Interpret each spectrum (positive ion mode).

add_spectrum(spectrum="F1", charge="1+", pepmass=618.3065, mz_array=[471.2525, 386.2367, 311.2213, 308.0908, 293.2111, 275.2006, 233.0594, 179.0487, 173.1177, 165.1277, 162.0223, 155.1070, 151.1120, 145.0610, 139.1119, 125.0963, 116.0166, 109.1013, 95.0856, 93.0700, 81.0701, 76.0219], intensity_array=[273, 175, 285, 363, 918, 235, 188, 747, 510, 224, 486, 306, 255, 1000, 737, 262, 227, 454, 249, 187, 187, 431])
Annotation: Tentative composition C28H48N3O10S+. Class: Carboxylic acids and derivatives. Estimated probability 0.76. tR 596 s.
Annotated peaks: 471.2525 = C23H39N2O6S+; 386.2367 = C20H36NO4S+; 311.2213 = C18H31O4+; 308.0908 = C10H18N3O6S+; 293.2111 = C18H29O3+; 275.2006 = C18H27O2+; 173.1177 = C9H17O3+; 165.1277 = C11H17O+; 162.0223 = C5H8NO3S+; 155.1070 = C9H15O2+; 151.1120 = C10H15O+; 145.0610 = C5H9N2O3+; 139.1119 = C9H15O+; 125.0963 = C8H13O+; 116.0166 = C4H6NOS+; 109.1013 = C8H13+; 95.0856 = C7H11+; 93.0700 = C7H9+; 81.0701 = C6H9+; 76.0219 = C2H6NS+

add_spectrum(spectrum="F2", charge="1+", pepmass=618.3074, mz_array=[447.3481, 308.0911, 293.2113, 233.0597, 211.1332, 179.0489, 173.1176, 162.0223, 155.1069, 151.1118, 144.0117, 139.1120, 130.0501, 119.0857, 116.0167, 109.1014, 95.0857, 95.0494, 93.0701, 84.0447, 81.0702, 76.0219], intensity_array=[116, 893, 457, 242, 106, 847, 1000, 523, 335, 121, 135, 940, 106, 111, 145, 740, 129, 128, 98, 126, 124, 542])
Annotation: C28H48N3O10S+; most likely C28H47N3O10S as [M+H]+. No structure assigned. Estimated probability 0.71. tR 576 s.
Annotated peaks: 447.3481 = C26H45N3O3+•; 293.2113 = C18H29O3+; 211.1332 = C12H19O3+; 173.1176 = C9H17O3+; 162.0223 = C5H8NO3S+; 155.1069 = C9H15O2+; 151.1118 = C10H15O+; 144.0117 = C5H6NO2S+; 139.1120 = C9H15O+; 130.0501 = C5H8NO3+; 119.0857 = C9H11+; 116.0167 = C4H6NOS+; 109.1014 = C8H13+; 95.0857 = C7H11+; 95.0494 = C6H7O+; 93.0701 = C7H9+; 84.0447 = C4H6NO+; 81.0702 = C6H9+; 76.0219 = C2H6NS+

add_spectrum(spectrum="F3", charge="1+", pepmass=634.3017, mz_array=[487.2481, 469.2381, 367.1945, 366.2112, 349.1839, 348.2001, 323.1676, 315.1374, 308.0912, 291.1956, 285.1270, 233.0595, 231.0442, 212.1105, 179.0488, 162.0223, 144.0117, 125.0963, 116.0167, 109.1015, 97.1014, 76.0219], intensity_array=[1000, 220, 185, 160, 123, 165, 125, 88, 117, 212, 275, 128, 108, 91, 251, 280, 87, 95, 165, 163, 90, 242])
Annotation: C28H48N3O11S+; most likely C28H47N3O11S as [M+H]+. No structure assigned. Class: Carboxylic acids and derivatives. Estimated probability 0.77. tR 584 s.
Annotated peaks: 487.2481 = C23H39N2O7S+; 367.1945 = C20H31O4S+; 349.1839 = C20H29O3S+; 348.2001 = C20H30NO2S+; 323.1676 = C18H27O3S+; 291.1956 = C18H27O3+; 212.1105 = C11H18NOS+; 162.0223 = C5H8NO3S+; 144.0117 = C5H6NO2S+; 125.0963 = C8H13O+; 116.0167 = C4H6NOS+; 109.1015 = C8H13+; 97.1014 = C7H13+; 76.0219 = C2H6NS+

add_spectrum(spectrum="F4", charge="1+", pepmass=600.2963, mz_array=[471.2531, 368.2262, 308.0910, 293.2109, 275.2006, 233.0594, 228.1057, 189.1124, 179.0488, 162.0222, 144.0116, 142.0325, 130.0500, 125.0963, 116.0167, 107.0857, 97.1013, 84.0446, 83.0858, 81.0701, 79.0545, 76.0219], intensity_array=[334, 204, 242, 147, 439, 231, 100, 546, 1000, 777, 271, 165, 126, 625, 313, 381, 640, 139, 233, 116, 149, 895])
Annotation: Tentative composition C28H46N3O9S+. Class: Carboxylic acids and derivatives. Estimated probability 0.69. tR 599 s.
Annotated peaks: 471.2531 = C23H39N2O6S+; 368.2262 = C20H34NO3S+; 293.2109 = C18H29O3+; 275.2006 = C18H27O2+; 228.1057 = C11H18NO2S+; 189.1124 = C9H17O4+; 162.0222 = C5H8NO3S+; 144.0116 = C5H6NO2S+; 142.0325 = C6H8NOS+; 130.0500 = C5H8NO3+; 125.0963 = C8H13O+; 116.0167 = C4H6NOS+; 107.0857 = C8H11+; 97.1013 = C7H13+; 84.0446 = C4H6NO+; 83.0858 = C6H11+; 81.0701 = C6H9+; 79.0545 = C6H7+; 76.0219 = C2H6NS+
Candidates for C28H45N3O9S [M+H]+, with the chance of each: 13% CCC=CCC=CC(CC(=O)CCCCCCCC(=O)O)SCC(NC(=O)CCC(N)C(=O)O)C(=O)NCC(=O)O (in silico); 87% none of these

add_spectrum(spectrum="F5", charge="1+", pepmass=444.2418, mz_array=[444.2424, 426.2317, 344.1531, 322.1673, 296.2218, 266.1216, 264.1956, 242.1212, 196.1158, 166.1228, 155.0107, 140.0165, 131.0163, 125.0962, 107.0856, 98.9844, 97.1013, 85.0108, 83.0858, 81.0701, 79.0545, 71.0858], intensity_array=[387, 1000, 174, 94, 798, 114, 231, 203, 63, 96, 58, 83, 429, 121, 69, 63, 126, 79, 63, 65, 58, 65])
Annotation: C22H38NO6S+; most likely C22H37NO6S as [M+H]+. No structure assigned. Estimated probability 0.72. tR 606 s.
Annotated peaks: 444.2424 = precursor; 426.2317 = C22H36NO5S+ (loss of H2O); 344.1531 = C16H26NO5S+; 296.2218 = C17H30NO3+; 266.1216 = C14H20NO2S+; 264.1956 = C16H26NO2+; 242.1212 = C12H20NO2S+; 196.1158 = C11H18NS+; 166.1228 = C10H16NO+; 140.0165 = C6H6NOS+; 131.0163 = C5H7O2S+; 125.0962 = C8H13O+; 107.0856 = C8H11+; 97.1013 = C7H13+; 85.0108 = C4H5S+; 83.0858 = C6H11+; 81.0701 = C6H9+; 79.0545 = C6H7+; 71.0858 = C5H11+

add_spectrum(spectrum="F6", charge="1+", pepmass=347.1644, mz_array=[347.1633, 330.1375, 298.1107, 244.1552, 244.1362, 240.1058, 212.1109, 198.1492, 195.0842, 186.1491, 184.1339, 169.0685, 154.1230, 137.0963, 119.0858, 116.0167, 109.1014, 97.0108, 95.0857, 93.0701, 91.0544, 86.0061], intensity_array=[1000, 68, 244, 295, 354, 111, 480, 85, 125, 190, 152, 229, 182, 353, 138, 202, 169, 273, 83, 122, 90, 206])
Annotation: Neutral losses: NH3 to 330.1375. Candidate ion formulas, none certain: C15H27N2O5S+ (100% of fragment height). If right, neutral C15H26N2O5S, [M+H]+. Assuming C15H27N2O5S+: assigned ions: 330.1375 C15H24NO5S+, 298.1107 C14H20NO4S+, 244.1552 C12H22NO4+, 244.1362 C12H22NO2S+, 240.1058 C12H18NO2S+, 212.1109 C11H18NOS+, 198.1492 C11H20NO2+, 195.0842 C11H15OS+, 186.1491 C10H20NO2+, 184.1339 C10H18NO2+, 169.0685 C9H13OS+, 154.1230 C9H16NO+, 137.0963 C9H13O+, 119.0858 C9H11+, 116.0167 C4H6NOS+, 109.1014 C8H13+, 97.0108 C5H5S+, 95.0857 C7H11+, 93.0701 C7H9+, 91.0544 C7H7+, 86.0061 C3H4NS+. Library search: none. tR 589 s.

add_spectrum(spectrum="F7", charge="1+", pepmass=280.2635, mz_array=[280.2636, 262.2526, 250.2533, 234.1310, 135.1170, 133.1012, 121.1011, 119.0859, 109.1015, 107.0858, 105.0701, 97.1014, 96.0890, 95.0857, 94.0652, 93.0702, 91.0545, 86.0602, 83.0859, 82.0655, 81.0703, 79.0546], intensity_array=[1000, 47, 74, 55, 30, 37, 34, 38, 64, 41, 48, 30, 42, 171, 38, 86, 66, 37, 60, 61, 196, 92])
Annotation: Tentatively the lipid SPB 18:2;O2 (C18H35NO2, [M+H-H2O]+). Estimated probability 0.60. tR 589 s.
Annotated peaks: 280.2636 = precursor; 262.2526 = C18H32N+ (loss of H2O); 250.2533 = C17H32N+ (loss of CH2O); 135.1170 = C10H15+; 133.1012 = C10H13+; 121.1011 = C9H13+; 119.0859 = C9H11+; 109.1015 = C8H13+; 107.0858 = C8H11+; 105.0701 = C8H9+; 97.1014 = C7H13+; 95.0857 = C7H11+; 94.0652 = C6H8N+; 93.0702 = C7H9+; 91.0545 = C7H7+; 86.0602 = C4H8NO+; 83.0859 = C6H11+; 82.0655 = C5H8N+; 81.0703 = C6H9+; 79.0546 = C6H7+

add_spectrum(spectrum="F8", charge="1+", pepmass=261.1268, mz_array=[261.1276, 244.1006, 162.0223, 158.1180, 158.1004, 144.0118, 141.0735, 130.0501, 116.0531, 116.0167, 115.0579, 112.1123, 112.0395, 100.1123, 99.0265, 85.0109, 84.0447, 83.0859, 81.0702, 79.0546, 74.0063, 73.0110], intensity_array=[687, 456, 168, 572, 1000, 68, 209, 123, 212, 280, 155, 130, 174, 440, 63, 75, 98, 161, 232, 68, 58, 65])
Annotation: Tentatively 2-[(2-pentyl-1,3-thiazolidine-4-carbonyl)amino]acetic acid, CCCCCC1NC(C(=O)NCC(=O)O)CS1 or a related isomer (C11H20N2O3S, [M+H]+). Class: Carboxylic acids and derivatives. Estimated probability 0.66. tR 574 s.
Annotated peaks: 261.1276 = precursor; 244.1006 = C11H18NO3S+ (loss of NH3); 162.0223 = C5H8NO3S+ (loss of C6H13N); 158.1180 = C8H16NO2+; 158.1004 = C8H16NS+; 144.0118 = C5H6NO2S+; 141.0735 = C8H13S+; 130.0501 = C5H8NO3+; 116.0531 = C5H10NS+; 116.0167 = C4H6NOS+; 115.0579 = C6H11S+; 112.1123 = C7H14N+; 112.0395 = C5H6NO2+; 100.1123 = C6H14N+; 99.0265 = C5H7S+; 85.0109 = C4H5S+; 84.0447 = C4H6NO+; 83.0859 = C6H11+; 81.0702 = C6H9+; 79.0546 = C6H7+; 74.0063 = C2H4NS+; 73.0110 = C3H5S+
Candidates for C11H20N2O3S [M+H]+, with the chance of each: 66% 2-[(2-pentyl-1,3-thiazolidine-4-carbonyl)amino]acetic acid, CCCCCC1NC(C(=O)NCC(=O)O)CS1; 34% none of these

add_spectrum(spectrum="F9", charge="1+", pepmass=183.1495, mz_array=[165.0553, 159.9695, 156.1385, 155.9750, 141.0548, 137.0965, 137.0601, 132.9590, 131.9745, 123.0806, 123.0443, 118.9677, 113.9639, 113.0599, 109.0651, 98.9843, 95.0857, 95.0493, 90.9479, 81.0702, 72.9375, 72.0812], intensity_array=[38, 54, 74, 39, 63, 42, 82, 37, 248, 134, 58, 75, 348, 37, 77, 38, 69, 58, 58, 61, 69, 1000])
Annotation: C10H19N2O+; most likely C10H18N2O as [M+H]+. No structure assigned. Estimated probability 0.79. tR 575 s.
Annotated peaks: 156.1385 = C9H18NO+ (loss of HCN); 137.0965 = C9H13O+ (loss of CH6N2); 123.0806 = C8H11O+ (loss of C2H8N2); 109.0651 = C7H9O+ (loss of C3H10N2); 95.0857 = C7H11+ (loss of C3H8N2O); 95.0493 = C6H7O+ (loss of C4H12N2); 81.0702 = C6H9+; 72.0812 = C4H10N+

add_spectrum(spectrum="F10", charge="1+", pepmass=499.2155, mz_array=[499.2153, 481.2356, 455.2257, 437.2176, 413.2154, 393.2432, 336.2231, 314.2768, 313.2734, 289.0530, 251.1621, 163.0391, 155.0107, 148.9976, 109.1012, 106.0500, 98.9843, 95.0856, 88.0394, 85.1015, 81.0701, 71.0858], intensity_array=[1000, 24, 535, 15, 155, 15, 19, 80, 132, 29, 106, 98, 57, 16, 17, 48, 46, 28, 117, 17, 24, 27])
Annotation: Tentative composition C22H36NaO11+. Estimated probability 0.82. tR 598 s.
Annotated peaks: 499.2153 = precursor; 455.2257 = C21H36NaO9+ (loss of CO2); 413.2154 = C19H34NaO8+ (loss of C3H2O3); 289.0530 = C9H14NaO9+; 251.1621 = C13H24NaO3+; 163.0391 = C9H7O3+; 95.0856 = C7H11+; 81.0701 = C6H9+; 71.0858 = C5H11+

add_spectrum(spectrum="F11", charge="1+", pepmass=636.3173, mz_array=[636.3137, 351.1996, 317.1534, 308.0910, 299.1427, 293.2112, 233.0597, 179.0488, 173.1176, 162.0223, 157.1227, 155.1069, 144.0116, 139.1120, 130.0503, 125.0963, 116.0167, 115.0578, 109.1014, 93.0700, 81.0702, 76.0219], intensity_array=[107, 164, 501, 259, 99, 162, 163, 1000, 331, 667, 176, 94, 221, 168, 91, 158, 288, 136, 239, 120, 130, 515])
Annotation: C28H50N3O11S+; most likely C28H49N3O11S as [M+H]+. No structure assigned. Class: Carboxylic acids and derivatives. Estimated probability 0.76. tR 579 s.
Annotated peaks: 636.3137 = precursor; 351.1996 = C20H31O3S+; 293.2112 = C18H29O3+; 173.1176 = C9H17O3+; 162.0223 = C5H8NO3S+; 157.1227 = C9H17O2+; 155.1069 = C9H15O2+; 144.0116 = C5H6NO2S+; 139.1120 = C9H15O+; 130.0503 = C5H8NO3+; 125.0963 = C8H13O+; 116.0167 = C4H6NOS+; 115.0578 = C6H11S+; 109.1014 = C8H13+; 93.0700 = C7H9+; 81.0702 = C6H9+; 76.0219 = C2H6NS+

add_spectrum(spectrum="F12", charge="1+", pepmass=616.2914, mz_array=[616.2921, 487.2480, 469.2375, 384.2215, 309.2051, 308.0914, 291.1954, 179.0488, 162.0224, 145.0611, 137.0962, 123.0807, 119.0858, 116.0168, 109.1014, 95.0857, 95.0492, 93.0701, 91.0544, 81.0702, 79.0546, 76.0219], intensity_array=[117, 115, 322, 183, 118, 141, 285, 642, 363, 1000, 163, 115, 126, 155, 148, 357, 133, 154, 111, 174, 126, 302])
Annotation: Tentative composition C28H46N3O10S+. A better scan would help confirm this. Estimated probability 0.72. tR 585 s.
Annotated peaks: 616.2921 = precursor; 487.2480 = C23H39N2O7S+; 469.2375 = C23H37N2O6S+; 384.2215 = C20H34NO4S+; 309.2051 = C16H27N3O3+•; 291.1954 = C18H27O3+; 162.0224 = C5H8NO3S+; 145.0611 = C5H9N2O3+; 137.0962 = C9H13O+; 123.0807 = C8H11O+; 119.0858 = C9H11+; 116.0168 = C4H6NOS+; 109.1014 = C8H13+; 95.0857 = C7H11+; 95.0492 = C6H7O+; 93.0701 = C7H9+; 91.0544 = C7H7+; 81.0702 = C6H9+; 79.0546 = C6H7+; 76.0219 = C2H6NS+

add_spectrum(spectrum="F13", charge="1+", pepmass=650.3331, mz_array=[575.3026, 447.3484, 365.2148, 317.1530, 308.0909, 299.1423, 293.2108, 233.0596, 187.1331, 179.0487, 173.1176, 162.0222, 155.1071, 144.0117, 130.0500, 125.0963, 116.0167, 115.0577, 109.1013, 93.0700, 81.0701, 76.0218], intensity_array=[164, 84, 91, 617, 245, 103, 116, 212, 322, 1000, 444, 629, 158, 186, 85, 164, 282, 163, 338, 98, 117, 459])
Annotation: Neutral losses: C2H5NO2 to 575.3026. Low-mass fragments fit 173.1176 C9H17O3+, 155.1071 C9H15O2+, 130.0500 C5H8NO3+, 125.0963 C8H13O+, 109.1013 C8H13+, 93.0700 C7H9+, 81.0701 C6H9+. No formula scored well. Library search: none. tR 608 s.

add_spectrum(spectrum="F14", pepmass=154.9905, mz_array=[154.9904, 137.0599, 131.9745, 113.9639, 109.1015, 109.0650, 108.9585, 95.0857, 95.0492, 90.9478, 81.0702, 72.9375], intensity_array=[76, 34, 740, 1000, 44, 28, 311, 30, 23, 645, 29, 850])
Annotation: Likely inorganic or metal-containing ion. Estimated probability 0.80. tR 584 s.

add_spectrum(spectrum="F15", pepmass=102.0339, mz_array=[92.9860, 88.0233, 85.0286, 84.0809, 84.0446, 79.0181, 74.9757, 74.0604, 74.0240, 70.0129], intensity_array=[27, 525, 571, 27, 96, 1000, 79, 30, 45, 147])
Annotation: No formula scored well. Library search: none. tR 611 s.

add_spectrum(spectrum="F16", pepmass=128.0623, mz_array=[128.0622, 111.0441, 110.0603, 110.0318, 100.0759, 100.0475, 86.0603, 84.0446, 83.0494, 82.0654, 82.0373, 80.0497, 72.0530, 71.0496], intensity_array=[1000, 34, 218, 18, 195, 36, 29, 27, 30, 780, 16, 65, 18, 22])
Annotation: No formula scored well. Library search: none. tR 587 s.

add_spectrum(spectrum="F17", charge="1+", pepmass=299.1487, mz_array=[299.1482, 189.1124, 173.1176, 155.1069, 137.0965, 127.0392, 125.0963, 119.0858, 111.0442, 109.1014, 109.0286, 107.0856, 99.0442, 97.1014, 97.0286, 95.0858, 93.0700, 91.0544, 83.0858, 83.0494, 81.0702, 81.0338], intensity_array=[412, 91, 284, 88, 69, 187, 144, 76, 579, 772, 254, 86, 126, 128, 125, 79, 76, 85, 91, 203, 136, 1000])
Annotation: Tentative composition C15H23O6+. A better scan would help confirm this. Estimated probability 0.82. tR 576 s.
Annotated peaks: 299.1482 = precursor; 189.1124 = C9H17O4+; 173.1176 = C9H17O3+; 155.1069 = C9H15O2+; 137.0965 = C9H13O+; 127.0392 = C6H7O3+; 125.0963 = C8H13O+; 119.0858 = C9H11+; 111.0442 = C6H7O2+; 109.1014 = C8H13+; 109.0286 = C6H5O2+; 107.0856 = C8H11+; 99.0442 = C5H7O2+; 97.1014 = C7H13+; 97.0286 = C5H5O2+; 95.0858 = C7H11+; 93.0700 = C7H9+; 91.0544 = C7H7+; 83.0858 = C6H11+; 83.0494 = C5H7O+; 81.0702 = C6H9+; 81.0338 = C5H5O+

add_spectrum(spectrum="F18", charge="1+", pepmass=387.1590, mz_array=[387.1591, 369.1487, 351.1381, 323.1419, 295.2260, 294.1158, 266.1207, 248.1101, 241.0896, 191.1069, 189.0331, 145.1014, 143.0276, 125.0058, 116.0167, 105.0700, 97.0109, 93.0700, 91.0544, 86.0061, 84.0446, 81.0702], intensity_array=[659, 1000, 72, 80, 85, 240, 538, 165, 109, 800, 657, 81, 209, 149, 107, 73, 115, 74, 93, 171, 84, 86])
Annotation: Tentative composition C17H27N2O6S+. Estimated probability 0.54. tR 607 s.
Annotated peaks: 387.1591 = precursor; 369.1487 = C17H25N2O5S+ (loss of H2O); 351.1381 = C17H23N2O4S+ (loss of 2 H2O); 323.1419 = C16H23N2O3S+ (loss of CH2O2 + H2O); 294.1158 = C15H20NO3S+ (loss of C2H7NO3); 266.1207 = C14H20NO2S+; 248.1101 = C14H18NOS+; 241.0896 = C12H17O3S+; 191.1069 = C12H15O2+; 145.1014 = C11H13+; 143.0276 = C5H7N2OS+; 125.0058 = C6H5OS+; 116.0167 = C4H6NOS+; 105.0700 = C8H9+; 97.0109 = C5H5S+; 93.0700 = C7H9+; 91.0544 = C7H7+; 86.0061 = C3H4NS+; 84.0446 = C4H6NO+; 81.0702 = C6H9+

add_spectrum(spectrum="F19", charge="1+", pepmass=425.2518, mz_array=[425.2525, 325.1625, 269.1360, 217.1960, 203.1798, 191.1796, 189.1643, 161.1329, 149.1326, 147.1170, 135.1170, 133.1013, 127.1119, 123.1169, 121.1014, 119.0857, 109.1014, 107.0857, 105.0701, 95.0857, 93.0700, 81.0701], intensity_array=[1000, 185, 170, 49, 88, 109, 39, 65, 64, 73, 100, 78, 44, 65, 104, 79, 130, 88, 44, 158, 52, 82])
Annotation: C21H38NaO7+; most likely C21H38O7 as [M+Na]+. No structure assigned. Estimated probability 0.86. tR 609 s.
Annotated peaks: 425.2525 = precursor; 325.1625 = C15H26NaO6+; 269.1360 = C12H22NaO5+; 217.1960 = C16H25+; 203.1798 = C15H23+; 191.1796 = C14H23+; 189.1643 = C14H21+; 161.1329 = C12H17+; 149.1326 = C11H17+; 147.1170 = C11H15+; 135.1170 = C10H15+; 133.1013 = C10H13+; 127.1119 = C8H15O+; 123.1169 = C9H15+; 121.1014 = C9H13+; 119.0857 = C9H11+; 109.1014 = C8H13+; 107.0857 = C8H11+; 105.0701 = C8H9+; 95.0857 = C7H11+; 93.0700 = C7H9+; 81.0701 = C6H9+

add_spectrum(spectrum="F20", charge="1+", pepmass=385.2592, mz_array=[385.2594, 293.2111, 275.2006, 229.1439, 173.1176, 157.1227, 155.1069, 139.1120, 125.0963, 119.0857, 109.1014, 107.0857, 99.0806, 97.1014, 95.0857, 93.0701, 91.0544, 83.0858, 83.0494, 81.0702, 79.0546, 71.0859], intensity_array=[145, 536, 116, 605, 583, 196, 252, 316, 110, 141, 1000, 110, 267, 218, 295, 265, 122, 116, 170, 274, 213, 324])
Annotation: Tentatively the lipid MG 18:3;O2 (C21H36O6, [M+H]+). Estimated probability 0.61. tR 587 s.
Annotated peaks: 385.2594 = precursor; 293.2111 = C18H29O3+ (loss of C3H8O3); 275.2006 = C18H27O2+; 229.1439 = C12H21O4+; 173.1176 = C9H17O3+; 157.1227 = C9H17O2+; 155.1069 = C9H15O2+; 139.1120 = C9H15O+; 125.0963 = C8H13O+; 119.0857 = C9H11+; 109.1014 = C8H13+; 107.0857 = C8H11+; 99.0806 = C6H11O+; 97.1014 = C7H13+; 95.0857 = C7H11+; 93.0701 = C7H9+; 91.0544 = C7H7+; 83.0858 = C6H11+; 83.0494 = C5H7O+; 81.0702 = C6H9+; 79.0546 = C6H7+; 71.0859 = C5H11+

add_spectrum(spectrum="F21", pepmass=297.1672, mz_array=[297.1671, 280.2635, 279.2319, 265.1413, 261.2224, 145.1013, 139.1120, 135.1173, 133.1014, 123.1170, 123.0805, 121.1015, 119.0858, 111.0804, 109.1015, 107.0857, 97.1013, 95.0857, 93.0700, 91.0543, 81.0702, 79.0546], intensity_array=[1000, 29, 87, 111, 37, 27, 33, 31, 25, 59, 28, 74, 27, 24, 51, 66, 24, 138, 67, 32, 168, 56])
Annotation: Tentative composition C14H26NaO5+. Another ion of the same compound would help confirm this. Estimated probability 0.58. tR 581 s.
Annotated peaks: 297.1671 = precursor; 265.1413 = C13H22NaO4+ (loss of CH4O); 145.1013 = C11H13+; 139.1120 = C9H15O+; 135.1173 = C10H15+; 133.1014 = C10H13+; 123.1170 = C9H15+; 123.0805 = C8H11O+; 121.1015 = C9H13+; 119.0858 = C9H11+; 111.0804 = C7H11O+; 109.1015 = C8H13+; 107.0857 = C8H11+; 97.1013 = C7H13+; 95.0857 = C7H11+; 93.0700 = C7H9+; 91.0543 = C7H7+; 81.0702 = C6H9+; 79.0546 = C6H7+

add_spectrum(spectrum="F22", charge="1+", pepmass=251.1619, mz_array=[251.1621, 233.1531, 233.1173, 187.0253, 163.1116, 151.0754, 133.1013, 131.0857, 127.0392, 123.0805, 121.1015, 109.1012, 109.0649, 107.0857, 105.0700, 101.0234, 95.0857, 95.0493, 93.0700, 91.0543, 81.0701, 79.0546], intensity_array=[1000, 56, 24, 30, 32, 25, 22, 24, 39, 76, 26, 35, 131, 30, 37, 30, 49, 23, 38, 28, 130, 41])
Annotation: Tentative composition C13H24NaO3+. Possibly formed in the source. Estimated probability 0.56. tR 596 s.
Annotated peaks: 251.1621 = precursor; 163.1116 = C11H15O+ (loss of C2H9NaO2); 133.1013 = C10H13+; 131.0857 = C10H11+; 123.0805 = C8H11O+; 121.1015 = C9H13+; 109.1012 = C8H13+; 109.0649 = C7H9O+; 107.0857 = C8H11+; 105.0700 = C8H9+; 101.0234 = C4H5O3+; 95.0857 = C7H11+; 95.0493 = C6H7O+; 93.0700 = C7H9+; 91.0543 = C7H7+; 81.0701 = C6H9+; 79.0546 = C6H7+

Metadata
Organism or sample type: Solanum lycopersicum
MS platform: Q Exactive
Study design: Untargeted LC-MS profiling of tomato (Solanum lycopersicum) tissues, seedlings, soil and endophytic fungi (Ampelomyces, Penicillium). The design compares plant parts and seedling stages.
Material: Seed
Method: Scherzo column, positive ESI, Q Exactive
Extract: methanol-water (1:1)
Study: Tomato Endophyte Positive Mode
Accession: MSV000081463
